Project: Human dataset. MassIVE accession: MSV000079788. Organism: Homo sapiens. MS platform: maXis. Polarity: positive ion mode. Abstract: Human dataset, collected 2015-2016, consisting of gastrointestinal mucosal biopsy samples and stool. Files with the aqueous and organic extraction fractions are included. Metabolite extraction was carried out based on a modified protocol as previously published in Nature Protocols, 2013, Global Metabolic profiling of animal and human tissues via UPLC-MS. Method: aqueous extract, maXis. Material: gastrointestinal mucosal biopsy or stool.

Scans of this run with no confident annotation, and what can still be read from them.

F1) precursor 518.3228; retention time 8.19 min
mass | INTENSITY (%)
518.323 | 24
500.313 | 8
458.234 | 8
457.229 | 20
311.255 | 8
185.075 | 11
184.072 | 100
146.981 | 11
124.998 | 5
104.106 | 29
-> Probably LPC 18:3, C26H48NO7P, as [M+H]+. (p = 0.72).
Peak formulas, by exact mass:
518.323 C26H49NO7P+ precursor
500.313 C26H47NO6P+ loss of H2O
311.255 C19H35O3+
184.072 C5H15NO4P+
124.998 C2H6O4P+
104.106 C5H14NO+

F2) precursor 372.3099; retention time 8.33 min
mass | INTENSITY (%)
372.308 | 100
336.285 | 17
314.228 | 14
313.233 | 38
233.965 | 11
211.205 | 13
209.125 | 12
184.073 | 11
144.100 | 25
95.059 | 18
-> Ion formula C21H42NO4+; adduct and structure open. This scan alone may not settle the call.

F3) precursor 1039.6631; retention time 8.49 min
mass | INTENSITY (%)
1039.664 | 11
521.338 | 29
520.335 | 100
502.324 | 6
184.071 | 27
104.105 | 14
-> Tentative composition C52H101N2O14P2+. Much of the strong signal is not assigned to this ion.

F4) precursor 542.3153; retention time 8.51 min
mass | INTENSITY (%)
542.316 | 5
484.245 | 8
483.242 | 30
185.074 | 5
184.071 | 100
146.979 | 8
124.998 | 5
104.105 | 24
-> Tentative composition C26H50NNaO7P+. (p = 0.73).
Peak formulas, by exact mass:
542.316 C26H50NNaO7P+ precursor
483.242 C23H41NaO7P+ loss of C3H9N
104.105 C5H14NO+

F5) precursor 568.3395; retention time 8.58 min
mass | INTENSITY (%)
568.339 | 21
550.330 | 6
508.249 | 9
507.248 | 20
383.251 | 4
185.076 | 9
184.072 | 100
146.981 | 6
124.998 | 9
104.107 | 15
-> Tentatively the lipid LPC 22:6 (C30H50NO7P, [M+H]+). This scan alone may not settle the call. (p = 0.64).
Peak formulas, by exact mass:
568.339 C30H51NO7P+ precursor
550.330 C30H49NO6P+ loss of H2O
383.251 C18H40O6P+
184.072 C5H15NO4P+
124.998 C2H6O4P+
104.107 C5H14NO+

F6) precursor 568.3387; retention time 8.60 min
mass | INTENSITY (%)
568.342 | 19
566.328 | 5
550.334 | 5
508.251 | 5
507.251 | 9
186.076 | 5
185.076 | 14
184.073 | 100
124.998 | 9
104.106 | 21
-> Probably LPC 22:6, C30H50NO7P, as [M+H]+. (p = 0.76).
Peak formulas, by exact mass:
568.342 C30H51NO7P+ precursor
124.998 C2H6O4P+
104.106 C5H14NO+

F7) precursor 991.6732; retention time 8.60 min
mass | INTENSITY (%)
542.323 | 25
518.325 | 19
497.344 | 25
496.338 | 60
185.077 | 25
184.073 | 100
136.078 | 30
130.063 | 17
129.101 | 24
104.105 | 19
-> Ion formula C48H101N2O14P2+; adduct and structure open. This scan alone may not settle the call. (p = 0.93).
Peak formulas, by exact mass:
130.063 C9H8N+
104.105 C5H14NO+

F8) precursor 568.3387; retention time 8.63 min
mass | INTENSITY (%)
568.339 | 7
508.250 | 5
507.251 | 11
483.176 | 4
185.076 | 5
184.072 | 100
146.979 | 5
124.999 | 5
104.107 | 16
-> Tentatively the lipid LPC 22:6 (C30H50NO7P, [M+H]+). (p = 0.66).
Peak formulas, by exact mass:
568.339 C30H51NO7P+ precursor
184.072 C5H15NO4P+
124.999 C2H6O4P+
104.107 C5H14NO+

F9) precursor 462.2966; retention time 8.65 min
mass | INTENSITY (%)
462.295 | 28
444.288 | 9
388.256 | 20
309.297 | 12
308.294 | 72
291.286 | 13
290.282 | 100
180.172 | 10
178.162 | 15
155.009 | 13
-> Tentative composition C23H45NO6P+. This scan alone may not settle the call. (p = 0.88).
Peak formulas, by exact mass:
462.295 C23H45NO6P+ precursor
444.288 C23H43NO5P+ loss of H2O
388.256 C20H39NO4P+ loss of C3H6O2
308.294 C20H38NO+
290.282 C20H36N+
180.172 C12H22N+
155.009 C3H8O5P+

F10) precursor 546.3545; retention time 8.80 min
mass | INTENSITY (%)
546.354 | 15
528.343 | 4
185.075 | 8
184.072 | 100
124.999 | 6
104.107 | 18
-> Tentatively the lipid LPC 20:3 (C28H52NO7P, [M+H]+). (p = 0.52).
Peak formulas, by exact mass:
546.354 C28H53NO7P+ precursor
528.343 C28H51NO6P+ loss of H2O
184.072 C5H15NO4P+
124.999 C2H6O4P+
104.107 C5H14NO+

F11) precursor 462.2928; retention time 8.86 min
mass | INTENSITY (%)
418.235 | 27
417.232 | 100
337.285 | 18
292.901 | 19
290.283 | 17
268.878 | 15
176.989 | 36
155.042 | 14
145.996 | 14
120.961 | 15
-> Neutral losses: C2H7N to 417.232. No confident formula. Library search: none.

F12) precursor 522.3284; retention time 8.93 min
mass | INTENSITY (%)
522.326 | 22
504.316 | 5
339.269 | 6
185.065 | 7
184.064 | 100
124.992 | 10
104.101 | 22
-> Formula candidates: C29H48NO5S+ (83% of fragment height). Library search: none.

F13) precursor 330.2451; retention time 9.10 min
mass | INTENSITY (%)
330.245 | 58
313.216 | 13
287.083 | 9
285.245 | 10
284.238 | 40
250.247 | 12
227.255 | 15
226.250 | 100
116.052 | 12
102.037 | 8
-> Tentative composition C18H36NO2S+. This scan alone may not settle the call. (p = 0.70).
Peak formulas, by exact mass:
330.245 C18H36NO2S+ precursor
313.216 C18H33O2S+ loss of NH3
284.238 C17H34NS+ loss of CH2O2
226.250 C15H32N+
116.052 C5H10NS+
102.037 C4H8NS+

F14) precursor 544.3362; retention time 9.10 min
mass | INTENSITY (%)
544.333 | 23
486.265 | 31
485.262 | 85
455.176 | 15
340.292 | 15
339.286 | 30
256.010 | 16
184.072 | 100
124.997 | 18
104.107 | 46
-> Tentative composition C26H52NNaO7P+. (p = 0.80).
Peak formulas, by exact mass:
544.333 C26H52NNaO7P+ precursor
485.262 C23H43NaO7P+ loss of C3H9N
104.107 C5H14NO+

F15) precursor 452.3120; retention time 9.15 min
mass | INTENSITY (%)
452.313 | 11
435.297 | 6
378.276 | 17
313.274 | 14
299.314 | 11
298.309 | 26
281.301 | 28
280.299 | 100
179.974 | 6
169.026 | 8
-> Tentative composition C22H47NO6P+. (p = 0.79).
Peak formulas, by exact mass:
452.313 C22H47NO6P+ precursor
378.276 C19H41NO4P+ loss of C3H6O2
313.274 C19H37O3+
298.309 C19H40NO+
280.299 C19H38N+

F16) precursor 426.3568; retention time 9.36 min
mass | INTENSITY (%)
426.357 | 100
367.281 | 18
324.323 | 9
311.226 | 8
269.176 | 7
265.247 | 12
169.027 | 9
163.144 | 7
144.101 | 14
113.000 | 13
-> Tentative composition C25H48NO4+.

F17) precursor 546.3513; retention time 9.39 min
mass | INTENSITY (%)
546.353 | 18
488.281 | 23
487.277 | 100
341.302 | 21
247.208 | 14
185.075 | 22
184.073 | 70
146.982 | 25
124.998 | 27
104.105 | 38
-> Tentatively the lipid LPC 18:0 or its isomer PC O-18:0 (C26H54NO7P, [M+Na]+). (p = 0.58).
Peak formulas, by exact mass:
546.353 C26H54NNaO7P+ precursor
487.277 C23H45NaO7P+ loss of C3H9N
341.302 C21H41O3+
104.105 C5H14NO+

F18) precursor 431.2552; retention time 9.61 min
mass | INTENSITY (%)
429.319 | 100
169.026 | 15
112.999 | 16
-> Tentative composition C22H40O6P+. This ion alone may not settle the call. Much of the strong signal is not assigned to this ion.

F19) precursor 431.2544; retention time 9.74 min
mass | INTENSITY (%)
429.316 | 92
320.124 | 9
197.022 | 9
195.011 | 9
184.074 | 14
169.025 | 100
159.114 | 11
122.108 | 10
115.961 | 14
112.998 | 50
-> No confident formula. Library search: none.

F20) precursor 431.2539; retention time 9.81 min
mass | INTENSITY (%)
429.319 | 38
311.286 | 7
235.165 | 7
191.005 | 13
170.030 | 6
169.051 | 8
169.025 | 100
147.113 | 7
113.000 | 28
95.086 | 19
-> Tentative composition C22H40O6P+. This ion alone may not settle the call. (p = 0.59).
Peak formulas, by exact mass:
169.025 C4H10O5P+
113.000 CH6O4P+
95.086 C7H11+

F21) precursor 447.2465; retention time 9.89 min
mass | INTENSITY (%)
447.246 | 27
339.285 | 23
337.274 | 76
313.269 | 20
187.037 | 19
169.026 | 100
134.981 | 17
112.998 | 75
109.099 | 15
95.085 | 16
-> Tentatively CCCCCCCCCCCCCCCC(=O)OCC(O)COP(=O)(O)OC or a related isomer (C20H41O7P, [M+Na]+). (p = 0.52).
Peak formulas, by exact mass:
447.246 C20H41NaO7P+ precursor
339.285 C19H40NaO3+
313.269 C19H37O3+
134.981 CH5NaO4P+
95.085 C7H11+
Ranked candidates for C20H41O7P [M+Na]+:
CCCCCCCCCCCCCCCC(=O)OCC(O)COP(=O)(O)OC 52%
not listed 48%

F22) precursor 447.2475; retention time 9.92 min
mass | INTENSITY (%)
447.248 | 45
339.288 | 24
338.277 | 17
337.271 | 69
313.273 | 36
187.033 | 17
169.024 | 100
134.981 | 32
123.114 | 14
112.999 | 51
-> Tentatively CCCCCCCCCCCCCCCC(=O)OCC(O)COP(=O)(O)OC or a related isomer (C20H41O7P, [M+Na]+). (p = 0.53).
Peak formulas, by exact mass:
447.248 C20H41NaO7P+ precursor
339.288 C19H40NaO3+
337.271 C19H38NaO3+
313.273 C19H37O3+
134.981 CH5NaO4P+
Ranked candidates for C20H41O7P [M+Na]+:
CCCCCCCCCCCCCCCC(=O)OCC(O)COP(=O)(O)OC 53%
not listed 47%

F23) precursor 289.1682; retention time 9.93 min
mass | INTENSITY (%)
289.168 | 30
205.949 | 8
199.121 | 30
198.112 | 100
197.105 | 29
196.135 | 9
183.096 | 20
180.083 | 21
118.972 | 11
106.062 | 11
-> Tentatively DTPD, Cc1ccccc1Nc1ccc(Nc2ccccc2C)cc1 or a related isomer (C20H20N2, [M+H]+). (p = 0.59).
Peak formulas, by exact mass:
289.168 C20H21N2+ precursor
199.121 C13H15N2+ loss of C7H6
197.105 C13H13N2+ loss of C7H8
Ranked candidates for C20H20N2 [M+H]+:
DTPD, Cc1ccccc1Nc1ccc(Nc2ccccc2C)cc1 46%
1-N,2-N-bis(2-methylphenyl)benzene-1,2-diamine, Cc1ccccc1Nc1ccccc1Nc1ccccc1C 4%
Cc1ccc(Nc2ccc(Nc3ccccc3C)cc2)cc1 4%
not listed 46%

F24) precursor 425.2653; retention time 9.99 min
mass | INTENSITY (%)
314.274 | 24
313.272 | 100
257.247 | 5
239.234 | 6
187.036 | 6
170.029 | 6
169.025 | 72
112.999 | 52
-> Tentatively CCCCCCCCCCCCCCCC(=O)OCC(O)COP(=O)(O)OC or a related isomer (C20H41O7P, [M+H]+). Likely class: Glycerophospholipids. (p = 0.61).
Peak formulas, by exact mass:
313.272 C19H37O3+
257.247 C16H33O2+
239.234 C16H31O+
169.025 C4H10O5P+
112.999 CH6O4P+
Ranked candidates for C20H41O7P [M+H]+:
CCCCCCCCCCCCCCCC(=O)OCC(O)COP(=O)(O)OC 61%
CCCCCCCCCCCCCCCC(=O)OC(CO)COP(=O)(O)OC (in silico) 5%
not listed 34%

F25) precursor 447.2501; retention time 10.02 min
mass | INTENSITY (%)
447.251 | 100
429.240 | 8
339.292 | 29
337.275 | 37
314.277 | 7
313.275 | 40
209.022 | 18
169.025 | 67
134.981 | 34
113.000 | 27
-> Tentative composition C20H41NaO7P+. This spectrum alone may not be enough to confirm it. (p = 0.55).
Peak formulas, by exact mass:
447.251 C20H41NaO7P+ precursor
429.240 C20H39NaO6P+ loss of H2O
313.275 C19H37O3+
134.981 CH5NaO4P+
Ranked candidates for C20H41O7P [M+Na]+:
CCCCCCCCCCCCCCCC(=O)OCC(O)COP(=O)(O)OC 28%
not listed 72%

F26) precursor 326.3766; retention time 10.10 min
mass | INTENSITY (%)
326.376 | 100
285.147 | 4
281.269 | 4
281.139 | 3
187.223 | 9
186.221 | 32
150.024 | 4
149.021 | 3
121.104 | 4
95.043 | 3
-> Tentatively Didecyl-dimethylammonium, CCCCCCCCCC[N+](C)(C)CCCCCCCCCC or a related isomer (C22H48N, [M]+).

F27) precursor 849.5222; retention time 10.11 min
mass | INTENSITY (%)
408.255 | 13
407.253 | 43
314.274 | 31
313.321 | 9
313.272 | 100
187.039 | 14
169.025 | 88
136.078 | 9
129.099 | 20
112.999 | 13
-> Tentative composition C40H83O14P2+. This ion alone may not settle the call. (p = 0.66).
Peak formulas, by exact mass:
313.272 C19H37O3+
187.039 C11H7O3+
169.025 C4H10O5P+
112.999 CH6O4P+

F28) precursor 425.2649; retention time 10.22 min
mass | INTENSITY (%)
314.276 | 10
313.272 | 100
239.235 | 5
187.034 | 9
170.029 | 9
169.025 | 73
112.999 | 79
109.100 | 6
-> Tentatively CCCCCCCCCCCCCCCC(=O)OCC(O)COP(=O)(O)OC or a related isomer (C20H41O7P, [M+H]+). (p = 0.60).
Peak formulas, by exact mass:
313.272 C19H37O3+
239.235 C16H31O+
187.034 C4H12O6P+
169.025 C4H10O5P+
112.999 CH6O4P+
109.100 C8H13+
Ranked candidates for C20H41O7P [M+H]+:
CCCCCCCCCCCCCCCC(=O)OCC(O)COP(=O)(O)OC 60%
CCCCCCCCCCCCCCCC(=O)OC(CO)COP(=O)(O)OC (in silico) 5%
not listed 35%

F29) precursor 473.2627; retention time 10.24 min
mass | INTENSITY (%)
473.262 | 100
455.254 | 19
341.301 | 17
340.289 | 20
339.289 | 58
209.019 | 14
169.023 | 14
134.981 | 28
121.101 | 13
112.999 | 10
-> Likely formula C22H43O7P ([M+Na]+, ion C22H43NaO7P+). (p = 0.76).
Peak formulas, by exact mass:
473.262 C22H43NaO7P+ precursor
455.254 C22H41NaO6P+ loss of H2O
341.301 C21H41O3+
134.981 CH5NaO4P+
121.101 C9H13+
Ranked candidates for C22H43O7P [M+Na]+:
CCCCCCCCC=CCCCCCCCC(=O)OCC(O)COP(=O)(O)OC 49%
CCCCCCCCC=CCCCCCCCC(=O)OC(CO)COP(=O)(O)OC 4%
not listed 47%

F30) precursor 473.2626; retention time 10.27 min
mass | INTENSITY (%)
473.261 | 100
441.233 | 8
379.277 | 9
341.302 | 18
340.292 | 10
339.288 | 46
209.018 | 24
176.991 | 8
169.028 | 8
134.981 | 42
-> Tentatively CCCCCCCCC=CCCCCCCCC(=O)OCC(O)COP(=O)(O)OC or a related isomer (C22H43O7P, [M+Na]+). (p = 0.50).
Peak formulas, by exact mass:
473.261 C22H43NaO7P+ precursor
441.233 C21H39NaO6P+ loss of CH4O
379.277 C21H40NaO4+ loss of CH3O3P
341.302 C21H41O3+
176.991 C3H7NaO5P+
134.981 CH5NaO4P+
Ranked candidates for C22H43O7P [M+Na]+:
CCCCCCCCC=CCCCCCCCC(=O)OCC(O)COP(=O)(O)OC 40%
(2-methoxy-3-phosphonooxypropyl) (Z)-octadec-9-enoate, CCCCCCCCC=CCCCCCCCC(=O)OCC(COP(=O)(O)O)OC 28%
CCCCCCCCC=CCCCCCCCC(=O)OC(CO)COP(=O)(O)OC 4%
not listed 28%

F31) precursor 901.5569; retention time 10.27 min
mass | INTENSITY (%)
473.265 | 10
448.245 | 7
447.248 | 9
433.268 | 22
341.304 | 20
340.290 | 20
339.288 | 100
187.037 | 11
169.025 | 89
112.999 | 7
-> Tentative composition C44H87O14P2+. This ion alone may not settle the call. (p = 0.70).
Peak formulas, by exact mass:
341.304 C21H41O3+
339.288 C21H39O3+
169.025 C4H10O5P+
112.999 CH6O4P+

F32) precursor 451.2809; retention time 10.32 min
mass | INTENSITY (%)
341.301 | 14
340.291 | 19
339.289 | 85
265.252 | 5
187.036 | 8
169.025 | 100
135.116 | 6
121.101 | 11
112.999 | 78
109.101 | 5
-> Tentatively CCCCCCCCC=CCCCCCCCC(=O)OCC(O)COP(=O)(O)OC or a related isomer (C22H43O7P, [M+H]+). (p = 0.52).
Peak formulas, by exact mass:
341.301 C21H41O3+
339.289 C21H39O3+
265.252 C18H33O+
169.025 C4H10O5P+
135.116 C10H15+
121.101 C9H13+
112.999 CH6O4P+
109.101 C8H13+
Ranked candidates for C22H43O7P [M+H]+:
CCCCCCCCC=CCCCCCCCC(=O)OCC(O)COP(=O)(O)OC 52%
CCCCCCCCC=CCCCCCCCC(=O)OC(CO)COP(=O)(O)OC 8%
not listed 40%

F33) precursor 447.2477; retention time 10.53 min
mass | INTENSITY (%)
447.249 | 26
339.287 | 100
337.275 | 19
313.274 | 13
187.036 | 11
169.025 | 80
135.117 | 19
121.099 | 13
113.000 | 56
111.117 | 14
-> Tentative composition C20H41NaO7P+. This spectrum alone may not be enough to confirm it. (p = 0.63).
Peak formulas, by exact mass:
447.249 C20H41NaO7P+ precursor
339.287 C19H40NaO3+
313.274 C19H37O3+
135.117 C10H15+
111.117 C8H15+
Ranked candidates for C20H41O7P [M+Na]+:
CCCCCCCCCCCCCCCC(=O)OCC(O)COP(=O)(O)OC 33%
not listed 67%

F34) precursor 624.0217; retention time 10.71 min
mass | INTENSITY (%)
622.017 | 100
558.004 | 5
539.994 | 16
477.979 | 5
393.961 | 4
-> Likely inorganic or metal-containing ion. This scan alone may not settle the call. (p = 0.72)
